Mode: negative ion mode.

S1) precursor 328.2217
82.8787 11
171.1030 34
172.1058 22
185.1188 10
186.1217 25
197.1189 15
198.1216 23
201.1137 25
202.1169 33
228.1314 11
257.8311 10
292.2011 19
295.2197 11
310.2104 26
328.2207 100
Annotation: Composition C18H31O5-; not identified further. What was isolated is the M+1 isotope of that ion. tR 1.2 min. Collision energy 30.

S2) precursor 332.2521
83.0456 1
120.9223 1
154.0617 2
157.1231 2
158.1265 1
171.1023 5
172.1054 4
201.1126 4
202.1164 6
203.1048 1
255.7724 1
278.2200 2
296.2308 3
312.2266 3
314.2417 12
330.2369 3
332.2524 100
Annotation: Composition C18H35O5-; not identified further. What was isolated is the M+1 isotope of that ion. tR 1.2 min. Collision energy 30.

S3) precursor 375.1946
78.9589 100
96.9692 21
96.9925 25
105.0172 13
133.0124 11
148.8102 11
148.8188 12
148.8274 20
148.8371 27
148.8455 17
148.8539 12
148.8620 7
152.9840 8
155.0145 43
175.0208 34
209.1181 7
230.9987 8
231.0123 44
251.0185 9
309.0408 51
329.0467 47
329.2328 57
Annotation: Ion C18H32O6P-, likely [M-H]- of C18H33O6P; structure open. Some main peaks are unassigned, so the spectrum may be mixed. The spectrum may be mixed. tR 1.1 min. Collision energy 30.

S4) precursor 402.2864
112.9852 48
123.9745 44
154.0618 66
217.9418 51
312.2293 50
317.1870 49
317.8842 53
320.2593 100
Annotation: Tentative composition C21H40NO6-. A better scan would help confirm this. Some main peaks are unassigned, so the spectrum may be mixed. tR 1.1 min. Collision energy 30.

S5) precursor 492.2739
78.9585 6 O3P-
96.0087 8 C4H2NO2-
100.9331 5
116.9283 3
139.0067 4
152.9955 30 C3H6O5P-
171.0060 7 C3H8O6P-
171.1025 6 C9H15O3-
195.1386 13 C12H19O2-
214.0483 6 C5H13NO6P-
226.8170 3
245.3022 3
277.2166 24 C18H29O2-
295.2278 100 C18H31O3-
432.7768 4
448.3065 11
492.2730 43 C23H43NO8P- precursor
Annotation: Tentatively the lipid LPE 18:2;O (C23H44NO8P, [M-H]-). Estimated probability 0.89. tR 1.1 min. Collision energy 30.

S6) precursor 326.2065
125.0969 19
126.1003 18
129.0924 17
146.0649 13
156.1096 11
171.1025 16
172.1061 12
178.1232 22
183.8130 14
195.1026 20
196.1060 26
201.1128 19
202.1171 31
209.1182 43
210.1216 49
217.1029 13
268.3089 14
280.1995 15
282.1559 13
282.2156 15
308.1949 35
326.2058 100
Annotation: Tentative composition C18H29O5-. What was isolated is the M+1 isotope of that ion. tR 1.1 min. Collision energy 30.

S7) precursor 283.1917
82.0619 26
113.0967 24 C7H13O-
125.0968 35 C8H13O-
139.1127 45 C9H15O-
142.0325 24
153.1281 26 C10H17O-
183.1025 40 C10H15O3-
184.1261 30 C14H16-•
185.1181 33 C10H17O3-
211.0245 22
221.1904 55 C15H25O-
265.1809 100 C16H25O3-
267.8295 29
283.1911 93 C16H27O4- precursor
Annotation: Tentatively the lipid FA 16:2;O2 (C16H28O4, [M-H]-). Estimated probability 0.56. tR 1.2 min. Collision energy 30.

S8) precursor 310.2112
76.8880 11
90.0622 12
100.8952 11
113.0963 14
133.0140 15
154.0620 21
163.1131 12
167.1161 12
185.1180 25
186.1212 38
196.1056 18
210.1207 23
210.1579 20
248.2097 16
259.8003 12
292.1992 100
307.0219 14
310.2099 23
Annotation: Tentative composition C18H29O4-. What was isolated is the M+1 isotope of that ion. tR 1.1 min. Collision energy 30.

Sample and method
Sample origin: Helicoverpa armigera
Instrument: Thermo Fusion Tribrid Orbitrap
Study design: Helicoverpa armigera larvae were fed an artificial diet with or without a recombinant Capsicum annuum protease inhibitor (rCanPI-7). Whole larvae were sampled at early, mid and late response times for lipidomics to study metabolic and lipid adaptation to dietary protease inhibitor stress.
Treatment: artificial diet (control)
Medium: artificial diet
Time: late response (48 h)
Method: negative mode
Material: whole larvae
Title: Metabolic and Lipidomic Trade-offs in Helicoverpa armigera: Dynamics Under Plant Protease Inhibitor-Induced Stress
